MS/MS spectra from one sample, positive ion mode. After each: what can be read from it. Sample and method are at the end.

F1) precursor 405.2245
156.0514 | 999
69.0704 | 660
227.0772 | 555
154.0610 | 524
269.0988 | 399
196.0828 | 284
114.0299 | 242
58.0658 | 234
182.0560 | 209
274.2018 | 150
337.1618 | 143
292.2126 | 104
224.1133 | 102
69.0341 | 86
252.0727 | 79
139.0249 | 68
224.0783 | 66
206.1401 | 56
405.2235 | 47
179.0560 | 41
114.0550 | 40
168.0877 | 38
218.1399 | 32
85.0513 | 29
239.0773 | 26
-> Low-mass fragments fit 154.0610 C6H8N3O2+, 69.0704 C5H9+, 69.0341 C4H5O+, 58.0658 C3H8N+. Formula: undetermined. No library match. RT = 229 s

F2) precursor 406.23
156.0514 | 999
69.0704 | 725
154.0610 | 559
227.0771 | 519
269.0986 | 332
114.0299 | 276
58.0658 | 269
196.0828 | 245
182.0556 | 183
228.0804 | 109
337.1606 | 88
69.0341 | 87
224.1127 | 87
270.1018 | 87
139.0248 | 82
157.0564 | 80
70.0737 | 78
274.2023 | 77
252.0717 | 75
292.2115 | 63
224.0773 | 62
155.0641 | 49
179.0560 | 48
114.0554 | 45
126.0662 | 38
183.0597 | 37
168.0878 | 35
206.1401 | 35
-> Low-mass fragments fit 154.0610 C6H8N3O2+, 69.0704 C5H9+, 69.0341 C4H5O+, 58.0658 C3H8N+. Formula: undetermined. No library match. RT = 229 s

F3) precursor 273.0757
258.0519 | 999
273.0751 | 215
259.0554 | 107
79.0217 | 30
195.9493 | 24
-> Formula: undetermined. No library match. RT = 208 s

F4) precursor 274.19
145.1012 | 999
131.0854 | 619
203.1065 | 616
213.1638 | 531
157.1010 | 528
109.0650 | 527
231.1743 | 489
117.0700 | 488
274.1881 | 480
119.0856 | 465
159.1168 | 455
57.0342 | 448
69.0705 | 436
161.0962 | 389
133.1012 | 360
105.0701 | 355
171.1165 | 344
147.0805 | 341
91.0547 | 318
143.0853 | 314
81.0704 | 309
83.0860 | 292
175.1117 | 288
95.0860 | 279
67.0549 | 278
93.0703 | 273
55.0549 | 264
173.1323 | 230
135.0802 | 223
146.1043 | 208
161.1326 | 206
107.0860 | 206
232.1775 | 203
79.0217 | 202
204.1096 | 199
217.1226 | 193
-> Low-mass fragments fit 173.1323 C13H17+, 171.1165 C13H15+, 161.1326 C12H17+, 159.1168 C12H15+, 157.1010 C12H13+, 145.1012 C11H13+, 143.0853 C11H11+, 131.0854 C10H11+, 119.0856 C9H11+, 117.0700 C9H9+, 109.0650 C7H9O+, 107.0860 C8H11+, 105.0701 C8H9+, 95.0860 C7H11+, 93.0703 C7H9+, 91.0547 C7H7+, 83.0860 C6H11+, 81.0704 C6H9+, 69.0705 C5H9+, 67.0549 C5H7+, 57.0342 C3H5O+, 55.0549 C4H7+. Possible markers: 91.0547 (benzyl or tropylium). Formula: undetermined. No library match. RT = 246 s

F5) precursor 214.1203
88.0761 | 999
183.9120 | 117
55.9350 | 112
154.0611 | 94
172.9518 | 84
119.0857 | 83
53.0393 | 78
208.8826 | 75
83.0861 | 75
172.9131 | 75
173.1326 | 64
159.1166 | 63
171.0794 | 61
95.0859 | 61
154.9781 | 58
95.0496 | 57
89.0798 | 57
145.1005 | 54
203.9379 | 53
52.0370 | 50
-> Low-mass fragments fit 159.1166 C12H15+, 154.0611 C6H8N3O2+, 119.0857 C9H11+, 95.0859 C7H11+, 95.0496 C6H7O+, 88.0761 C4H10NO+, 83.0861 C6H11+. Formula: undetermined. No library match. RT = 225 s

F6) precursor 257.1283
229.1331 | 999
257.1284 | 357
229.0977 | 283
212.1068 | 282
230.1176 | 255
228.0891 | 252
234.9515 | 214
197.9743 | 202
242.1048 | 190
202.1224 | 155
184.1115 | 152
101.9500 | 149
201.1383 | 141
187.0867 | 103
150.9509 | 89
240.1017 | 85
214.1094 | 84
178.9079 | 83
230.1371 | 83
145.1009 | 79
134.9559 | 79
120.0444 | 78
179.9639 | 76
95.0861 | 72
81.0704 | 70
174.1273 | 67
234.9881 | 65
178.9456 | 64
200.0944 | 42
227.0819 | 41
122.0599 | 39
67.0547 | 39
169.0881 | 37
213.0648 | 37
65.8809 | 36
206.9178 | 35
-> Low-mass fragments fit 145.1009 C11H13+, 95.0861 C7H11+, 81.0704 C6H9+. Formula: undetermined. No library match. RT = 205 s

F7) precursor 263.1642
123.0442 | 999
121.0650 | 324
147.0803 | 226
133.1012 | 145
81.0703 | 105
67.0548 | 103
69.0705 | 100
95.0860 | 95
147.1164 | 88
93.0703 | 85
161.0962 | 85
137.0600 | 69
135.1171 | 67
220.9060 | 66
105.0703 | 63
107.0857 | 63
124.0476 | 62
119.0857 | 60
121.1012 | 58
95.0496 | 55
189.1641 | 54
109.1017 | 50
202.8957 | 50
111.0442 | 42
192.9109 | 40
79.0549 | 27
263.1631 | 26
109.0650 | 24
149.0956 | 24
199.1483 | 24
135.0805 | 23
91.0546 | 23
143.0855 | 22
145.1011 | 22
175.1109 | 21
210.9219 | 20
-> Low-mass fragments fit 123.0442 C7H7O2+, 121.0650 C8H9O+, 119.0857 C9H11+, 109.1017 C8H13+, 107.0857 C8H11+, 105.0703 C8H9+, 95.0860 C7H11+, 95.0496 C6H7O+, 93.0703 C7H9+, 81.0703 C6H9+, 69.0705 C5H9+, 67.0548 C5H7+. Formula: undetermined. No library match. RT = 236 s

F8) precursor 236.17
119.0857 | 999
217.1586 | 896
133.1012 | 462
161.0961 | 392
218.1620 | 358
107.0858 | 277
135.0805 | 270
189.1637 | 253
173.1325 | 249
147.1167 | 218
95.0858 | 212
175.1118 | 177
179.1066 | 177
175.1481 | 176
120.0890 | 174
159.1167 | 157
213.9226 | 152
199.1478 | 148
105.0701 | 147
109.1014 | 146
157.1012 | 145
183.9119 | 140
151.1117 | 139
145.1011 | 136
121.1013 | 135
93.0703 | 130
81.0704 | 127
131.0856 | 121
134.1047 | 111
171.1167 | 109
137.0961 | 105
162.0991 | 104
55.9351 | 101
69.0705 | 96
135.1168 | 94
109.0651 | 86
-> Formula: undetermined. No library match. RT = 222 s

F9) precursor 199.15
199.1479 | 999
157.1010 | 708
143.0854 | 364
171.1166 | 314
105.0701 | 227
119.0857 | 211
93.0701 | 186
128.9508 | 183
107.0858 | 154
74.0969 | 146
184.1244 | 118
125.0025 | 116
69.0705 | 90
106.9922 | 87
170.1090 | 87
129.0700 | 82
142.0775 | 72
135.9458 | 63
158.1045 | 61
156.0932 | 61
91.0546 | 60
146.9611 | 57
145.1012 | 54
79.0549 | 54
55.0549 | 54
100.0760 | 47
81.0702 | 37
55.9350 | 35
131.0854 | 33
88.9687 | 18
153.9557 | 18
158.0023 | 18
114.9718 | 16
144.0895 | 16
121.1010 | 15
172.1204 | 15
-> Low-mass fragments fit 145.1012 C11H13+, 143.0854 C11H11+, 129.0700 C10H9+, 119.0857 C9H11+, 107.0858 C8H11+, 105.0701 C8H9+, 93.0701 C7H9+, 91.0546 C7H7+, 81.0702 C6H9+, 79.0549 C6H7+, 69.0705 C5H9+. Formula: undetermined. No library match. RT = 220 s

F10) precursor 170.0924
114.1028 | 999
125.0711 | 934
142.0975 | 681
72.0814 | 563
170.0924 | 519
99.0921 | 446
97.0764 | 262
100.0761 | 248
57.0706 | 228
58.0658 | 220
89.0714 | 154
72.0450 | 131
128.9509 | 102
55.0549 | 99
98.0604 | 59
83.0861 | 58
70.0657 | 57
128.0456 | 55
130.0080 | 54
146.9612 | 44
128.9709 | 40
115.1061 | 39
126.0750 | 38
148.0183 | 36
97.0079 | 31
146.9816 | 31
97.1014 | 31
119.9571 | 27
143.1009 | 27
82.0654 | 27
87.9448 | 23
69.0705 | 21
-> Low-mass fragments fit 142.0975 C6H12N3O+, 125.0711 C6H9N2O+, 114.1028 C5H12N3+, 100.0761 C5H10NO+, 99.0921 C5H11N2+, 98.0604 C5H8NO+, 97.0764 C5H9N2+, 89.0714 C3H9N2O+, 72.0814 C4H10N+, 72.0450 C3H6NO+, 70.0657 C4H8N+, 58.0658 C3H8N+. Formula: undetermined. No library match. RT = 215 s

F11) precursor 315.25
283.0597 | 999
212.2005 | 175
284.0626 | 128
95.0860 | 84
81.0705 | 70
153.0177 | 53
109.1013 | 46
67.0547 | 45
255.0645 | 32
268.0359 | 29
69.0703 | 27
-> Low-mass fragments fit 95.0860 C7H11+, 81.0705 C6H9+. Formula: undetermined. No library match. RT = 208 s

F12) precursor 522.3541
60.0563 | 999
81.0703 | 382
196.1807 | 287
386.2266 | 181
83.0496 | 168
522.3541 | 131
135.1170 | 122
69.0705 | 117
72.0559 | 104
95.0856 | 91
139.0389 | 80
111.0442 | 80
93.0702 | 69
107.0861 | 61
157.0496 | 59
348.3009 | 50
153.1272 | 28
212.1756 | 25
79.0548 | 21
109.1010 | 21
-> Low-mass fragments fit 139.0389 C7H7O3+, 111.0442 C6H7O2+, 107.0861 C8H11+, 95.0856 C7H11+, 93.0702 C7H9+, 83.0496 C5H7O+, 81.0703 C6H9+, 72.0559 C2H6N3+, 69.0705 C5H9+. Formula: undetermined. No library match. RT = 212 s

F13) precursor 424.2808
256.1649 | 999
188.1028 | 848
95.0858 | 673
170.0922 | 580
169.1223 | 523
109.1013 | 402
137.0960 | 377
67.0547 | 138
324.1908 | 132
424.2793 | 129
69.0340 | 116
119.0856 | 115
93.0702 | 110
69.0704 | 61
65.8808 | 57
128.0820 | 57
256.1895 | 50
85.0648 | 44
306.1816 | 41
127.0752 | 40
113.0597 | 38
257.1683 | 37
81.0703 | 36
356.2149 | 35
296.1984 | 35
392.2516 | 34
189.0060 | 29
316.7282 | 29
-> Low-mass fragments fit 170.0922 C7H12N3O2+, 169.1223 C10H17O2+, 137.0960 C9H13O+, 128.0820 C5H10N3O+, 119.0856 C9H11+, 109.1013 C8H13+, 95.0858 C7H11+, 93.0702 C7H9+, 69.0704 C5H9+, 69.0340 C4H5O+, 67.0547 C5H7+. Formula: undetermined. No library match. RT = 238 s

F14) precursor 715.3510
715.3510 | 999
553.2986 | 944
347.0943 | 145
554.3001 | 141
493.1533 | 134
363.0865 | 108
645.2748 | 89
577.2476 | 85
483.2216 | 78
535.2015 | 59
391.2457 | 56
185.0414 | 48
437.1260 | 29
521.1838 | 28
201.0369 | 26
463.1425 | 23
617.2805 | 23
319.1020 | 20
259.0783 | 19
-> Formula: undetermined. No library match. RT = 242 s

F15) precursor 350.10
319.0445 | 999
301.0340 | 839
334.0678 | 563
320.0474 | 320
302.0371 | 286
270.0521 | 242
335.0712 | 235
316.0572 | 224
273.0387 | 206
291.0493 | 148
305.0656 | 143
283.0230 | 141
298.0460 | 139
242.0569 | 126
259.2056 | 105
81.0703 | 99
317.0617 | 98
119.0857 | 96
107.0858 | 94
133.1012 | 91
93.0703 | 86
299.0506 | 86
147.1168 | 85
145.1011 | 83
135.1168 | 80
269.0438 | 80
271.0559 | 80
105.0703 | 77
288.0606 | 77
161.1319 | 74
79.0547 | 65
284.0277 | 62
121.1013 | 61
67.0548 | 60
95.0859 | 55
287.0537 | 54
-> Low-mass fragments fit 147.1168 C11H15+, 145.1011 C11H13+, 119.0857 C9H11+, 107.0858 C8H11+, 105.0703 C8H9+, 95.0859 C7H11+, 93.0703 C7H9+, 81.0703 C6H9+, 79.0547 C6H7+, 67.0548 C5H7+. Formula: undetermined. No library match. RT = 237 s

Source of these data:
Source: Euphorbiaceae
Mass spectrometer: Q-Exactive Plus
Preparation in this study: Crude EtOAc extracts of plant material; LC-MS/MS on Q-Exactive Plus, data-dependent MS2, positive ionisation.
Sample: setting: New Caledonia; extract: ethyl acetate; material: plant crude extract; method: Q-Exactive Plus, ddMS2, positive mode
Dataset: New Caledonian Euphorbiaceae part2
